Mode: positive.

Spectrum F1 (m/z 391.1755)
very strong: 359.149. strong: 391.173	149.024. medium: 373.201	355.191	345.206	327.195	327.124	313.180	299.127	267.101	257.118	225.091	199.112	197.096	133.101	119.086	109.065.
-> Mass differences fit CH4O to 359.149. Tentative formulas, best first: C21H27O7+ 0.58. Top candidate: [M+H]+ of C21H26O7. Under C21H27O7+: fragment formulas: 359.149 C20H23O6+, 313.180 C20H25O3+, 299.127 C18H19O4+, 257.118 C16H17O3+, 225.091 C15H13O2+, 199.112 C14H15O+, 197.096 C14H13O+, 149.024 C8H5O3+, 133.101 C10H13+, 119.086 C9H11+, 109.065 C7H9O+. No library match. Eluted at 517 s.

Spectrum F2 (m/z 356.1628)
very strong: 303.159. strong: 321.170	261.148 [C16H21O3+ (C2H6ClNO lost)]	243.138 [C16H19O2+ (C2H8ClNO2 lost)]. medium: 339.137 [C18H24ClO4+ (NH3 lost)]	219.102 [C13H15O3+ (C5H12ClNO lost)]	177.055 [C10H9O3+ (C8H18ClNO lost)]	151.076 [C9H11O2+]	117.055 [C5H9O3+]. weak: 321.206	307.153	289.143	279.115 [C16H20ClO2+ (C2H7NO2 lost)]	245.117 [C15H17O3+ (C3H10ClNO lost)]	215.143 [C15H19O+ (C3H8ClNO3 lost)]	177.091 [C11H13O2+ (C7H14ClNO2 lost)]	171.081 [C12H11O+ (C6H16ClNO3 lost)]	129.091 [C7H13O2+].
-> Best ion formula, uncertain: C18H27ClNO4+. Confidence 0.76. Eluted at 532 s.

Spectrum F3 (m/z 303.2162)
very strong: 161.096 [C11H13O+ (C5H18O4 lost)]	111.044 [C6H7O2+ (C10H24O3 lost)]. strong: 285.184	285.148	257.153	254.184	250.189	243.138	190.167	176.120	143.070 [C7H11O3+ (C9H20O2 lost)]	133.101 [C10H13+ (C6H18O5 lost)]	129.055 [C6H9O3+ (C10H22O2 lost)]	119.086 [C9H11+ (C7H20O5 lost)]	116.071	115.076 [C6H11O2+ (C10H20O3 lost)]	95.086 [C7H11+]	83.086 [C6H11+].
-> Likely formula C16H30O5 ([M+H]+, ion C16H31O5+). A better scan would help confirm this. Confidence 0.79. Eluted at 572 s.

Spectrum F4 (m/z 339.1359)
very strong: 243.138 [C16H19O2+ (C2H5ClO2 lost)]	219.102 [C13H15O3+ (C5H9ClO lost)]	151.076 [C9H11O2+ (C9H13ClO2 lost)]. strong: 303.159 [C18H23O4+ (HCl lost)]	261.148 [C16H21O3+ (C2H3ClO lost)]. medium: 307.153	245.117 [C15H17O3+ (C3H7ClO lost)]	215.144 [C15H19O+ (C3H5ClO3 lost)]	201.091 [C13H13O2+ (C5H11ClO2 lost)]	177.091 [C11H13O2+ (C7H11ClO2 lost)]	177.055 [C10H9O3+ (C8H15ClO lost)]	173.097 [C12H13O+ (C6H11ClO3 lost)]	171.081 [C12H11O+ (C6H13ClO3 lost)]	159.081 [C11H11O+ (C7H13ClO3 lost)]	149.097 [C10H13O+ (C8H11ClO3 lost)]	121.101 [C9H13+]	107.086 [C8H11+]	105.070 [C8H9+].
-> Best ion formula, uncertain: C18H24ClO4+. This ion alone may not settle the call. Confidence 0.74. Eluted at 531 s.

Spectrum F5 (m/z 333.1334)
very strong: 287.128 [C17H19O4+ (CH2O2 lost)]. strong: 315.195	259.096 [C15H15O4+ (C3H6O2 lost)]	213.091 [C14H13O2+ (C4H8O4 lost)]	105.034 [C7H5O+]. medium: 333.132 [C18H21O6+ (precursor)]	315.158	315.122	314.983	301.143	287.196	273.148	227.107 [C15H15O2+ (C3H6O4 lost)]	185.096 [C13H13O+ (C5H8O5 lost)]	115.039 [C5H7O3+]	107.086 [C8H11+]	95.086 [C7H11+]	81.070 [C6H9+].
-> Likely formula C18H20O6 ([M+H]+, ion C18H21O6+). Confidence 0.83. Eluted at 570 s.

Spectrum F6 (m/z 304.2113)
very strong: 256.264. strong: 209.154 [C13H21O2+ (C2H9NO3 lost)]	177.128 [C12H17O+ (C3H13NO4 lost)]. medium: 255.159 [C14H23O4+ (CH7NO lost)]	223.133 [C13H19O3+ (C2H11NO2 lost)]	159.117 [C12H15+ (C3H15NO5 lost)]	122.081	88.076. weak: 286.274	237.149 [C14H21O3+ (CH9NO2 lost)]	205.123 [C13H17O2+ (C2H13NO3 lost)]	179.143 [C12H19O+ (C3H11NO4 lost)]	139.075 [C8H11O2+ (C7H19NO3 lost)]	135.117 [C10H15+ (C5H15NO5 lost)]	118.086	111.044 [C6H7O2+ (C9H23NO3 lost)]	95.086 [C7H11+]	81.070 [C6H9+].
-> Best ion formula, uncertain: C15H30NO5+. A better scan would help confirm this. Confidence 0.81. Eluted at 560 s.

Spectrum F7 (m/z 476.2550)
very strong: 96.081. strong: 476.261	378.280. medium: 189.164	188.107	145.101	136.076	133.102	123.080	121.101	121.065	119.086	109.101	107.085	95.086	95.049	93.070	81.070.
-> Mass differences fit H3PO4 to 378.280. Small ions: 145.101 C11H13+, 136.076 C8H10NO+, 133.102 C10H13+, 123.080 C8H11O+, 121.101 C9H13+, 121.065 C8H9O+, 119.086 C9H11+, 109.101 C8H13+, 107.085 C8H11+, 96.081 C6H10N+, 95.086 C7H11+, 95.049 C6H7O+, 93.070 C7H9+, 81.070 C6H9+. Often a marker: 136.076 (tyrosine immonium); isomers are possible. Formula: undetermined. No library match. Eluted at 571 s.

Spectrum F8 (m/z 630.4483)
very strong: 630.448 [C36H60N3O6+ (precursor)]. medium: 612.438 [C36H58N3O5+ (H2O lost)]	594.427 [C36H56N3O4+ (2 H2O lost)]	194.009	89.060. weak: 276.196 [C17H26NO2+]	258.186 [C17H24NO+]	168.139 [C10H18NO+]	138.091 [C8H12NO+]	133.086	131.070 [C6H11O3+]	124.112 [C8H14N+]	124.076 [C7H10NO+]	119.086 [C9H11+]	107.085 [C8H11+]	98.097 [C6H12N+]	87.044 [C4H7O2+]	84.081 [C5H10N+].
-> Likely formula C36H59N3O6 ([M+H]+, ion C36H60N3O6+). Confidence 0.79. Eluted at 530 s.
Candidates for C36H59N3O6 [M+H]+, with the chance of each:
  CCC1C=CCCC2(CC3CCC4C(C(=O)OCCCCCCCCCCCCCC(=O)[O-])C5(CCCC(C)O5)NC(=[N+]34)N2)O1, p=20%
  other, p=80%

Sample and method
Source given for the study: environmental samples
Instrument: Q-Exactive
Preparation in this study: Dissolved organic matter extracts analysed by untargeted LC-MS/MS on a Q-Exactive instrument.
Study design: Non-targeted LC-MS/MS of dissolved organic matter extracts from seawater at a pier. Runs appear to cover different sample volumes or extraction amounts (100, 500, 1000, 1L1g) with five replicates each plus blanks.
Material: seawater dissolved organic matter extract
Method: Q-Exactive LC-MS/MS
Study: DOM Scripps Pier - 02162016
